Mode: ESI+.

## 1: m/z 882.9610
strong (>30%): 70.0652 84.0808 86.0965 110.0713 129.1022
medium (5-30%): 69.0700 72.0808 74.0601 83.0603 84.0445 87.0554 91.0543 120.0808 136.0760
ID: Small ions: 136.0760 C8H10NO+, 129.1022 C6H13N2O+, 120.0808 C8H10N+, 110.0713 C5H8N3+, 91.0543 C7H7+, 87.0554 C3H7N2O+, 86.0965 C5H12N+, 84.0808 C5H10N+, 84.0445 C4H6NO+, 83.0603 C4H7N2+, 74.0601 C3H8NO+, 72.0808 C4H10N+, 70.0652 C4H8N+, 69.0700 C5H9+. Formula: undetermined. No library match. Retention 366 s.

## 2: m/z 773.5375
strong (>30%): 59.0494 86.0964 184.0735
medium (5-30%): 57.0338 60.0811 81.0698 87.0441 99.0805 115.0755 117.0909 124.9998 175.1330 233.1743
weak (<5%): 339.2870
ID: Small ions: 117.0909 C6H13O2+, 115.0755 C6H11O2+, 99.0805 C6H11O+, 87.0441 C4H7O2+, 86.0964 C5H12N+, 81.0698 C6H9+, 60.0811 C3H10N+, 59.0494 C3H7O+, 57.0338 C3H5O+. Formula: undetermined. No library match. Retention 220 s.

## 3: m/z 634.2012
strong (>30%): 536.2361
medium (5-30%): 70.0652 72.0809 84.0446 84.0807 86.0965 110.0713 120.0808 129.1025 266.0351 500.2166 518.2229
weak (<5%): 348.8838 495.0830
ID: Small ions: 129.1025 C6H13N2O+, 120.0808 C8H10N+, 110.0713 C5H8N3+, 86.0965 C5H12N+, 84.0807 C5H10N+, 84.0446 C4H6NO+, 72.0809 C4H10N+, 70.0652 C4H8N+. Formula: undetermined. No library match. Retention 364 s.

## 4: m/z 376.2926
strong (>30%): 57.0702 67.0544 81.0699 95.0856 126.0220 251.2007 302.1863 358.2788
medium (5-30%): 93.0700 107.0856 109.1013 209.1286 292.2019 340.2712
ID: Mass differences fit 2 H2O to 340.2712. Small ions: 109.1013 C8H13+, 107.0856 C8H11+, 95.0856 C7H11+, 93.0700 C7H9+, 81.0699 C6H9+, 67.0544 C5H7+, 57.0702 C4H9+. Formula: undetermined. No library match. Retention 171 s.

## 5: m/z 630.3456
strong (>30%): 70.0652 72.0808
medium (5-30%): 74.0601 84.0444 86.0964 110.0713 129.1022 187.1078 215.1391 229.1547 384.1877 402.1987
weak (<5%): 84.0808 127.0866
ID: Small ions: 129.1022 C6H13N2O+, 110.0713 C5H8N3+, 86.0964 C5H12N+, 84.0444 C4H6NO+, 74.0601 C3H8NO+, 72.0808 C4H10N+, 70.0652 C4H8N+. Formula: undetermined. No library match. Retention 135 s.

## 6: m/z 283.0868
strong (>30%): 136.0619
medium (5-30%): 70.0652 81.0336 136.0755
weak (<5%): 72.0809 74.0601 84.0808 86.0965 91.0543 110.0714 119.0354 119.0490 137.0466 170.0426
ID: Small ions: 136.0755 C8H10NO+, 81.0336 C5H5O+, 70.0652 C4H8N+. Formula: undetermined. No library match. Retention 44 s.

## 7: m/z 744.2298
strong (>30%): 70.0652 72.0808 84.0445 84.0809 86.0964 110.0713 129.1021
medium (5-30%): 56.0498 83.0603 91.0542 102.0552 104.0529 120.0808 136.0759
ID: Small ions: 136.0759 C8H10NO+, 129.1021 C6H13N2O+, 120.0808 C8H10N+, 110.0713 C5H8N3+, 102.0552 C4H8NO2+, 91.0542 C7H7+, 86.0964 C5H12N+, 84.0809 C5H10N+, 84.0445 C4H6NO+, 83.0603 C4H7N2+, 72.0808 C4H10N+, 70.0652 C4H8N+, 56.0498 C3H6N+. Formula candidates: C27H42N3O21+ (95% of fragment height). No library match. Retention 360 s.

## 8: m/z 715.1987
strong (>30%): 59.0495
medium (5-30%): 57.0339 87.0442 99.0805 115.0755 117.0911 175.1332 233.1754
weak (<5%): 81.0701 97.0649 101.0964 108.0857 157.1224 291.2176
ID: Small ions: 117.0911 C6H13O2+, 115.0755 C6H11O2+, 99.0805 C6H11O+, 87.0442 C4H7O2+, 59.0495 C3H7O+, 57.0339 C3H5O+. Formula candidates: C33H35N2O16+ (93% of fragment height). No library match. Retention 280 s.

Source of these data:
Sample origin: Mus musculus
Acquired on: Q Exactive
Treatment: Trypanosoma cruzi infection
Method: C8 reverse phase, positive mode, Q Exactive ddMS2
Time: 89 days post infection
Material: small intestine contents
Study: Mice GIMap Small-Intestine Positive
